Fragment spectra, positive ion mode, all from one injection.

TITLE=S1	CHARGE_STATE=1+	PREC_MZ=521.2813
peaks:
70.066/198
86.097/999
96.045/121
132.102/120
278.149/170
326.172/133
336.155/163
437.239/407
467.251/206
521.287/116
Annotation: Losses from the precursor: 3 H2O to 467.251. By mass alone: 132.102 C6H14NO2+, 96.045 C5H6NO+, 86.097 C5H12N+. Elutes at 1.3 min.

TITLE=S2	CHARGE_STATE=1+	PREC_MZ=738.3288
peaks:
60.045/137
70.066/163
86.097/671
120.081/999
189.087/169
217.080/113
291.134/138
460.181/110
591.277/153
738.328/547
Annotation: By mass alone: 120.081 C8H10N+, 86.097 C5H12N+. Elutes at 1.3 min.

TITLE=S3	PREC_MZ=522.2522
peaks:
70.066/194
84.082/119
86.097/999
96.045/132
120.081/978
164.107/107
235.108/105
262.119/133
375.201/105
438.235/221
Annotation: By mass alone: 164.107 C10H14NO+, 120.081 C8H10N+, 96.045 C5H6NO+, 86.097 C5H12N+. Elutes at 1.3 min.

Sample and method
Organism: Solanum tuberosum
MS platform: Orbitrap
Extract: methanol with 1% acetic acid
Material: tuber skin (periderm)
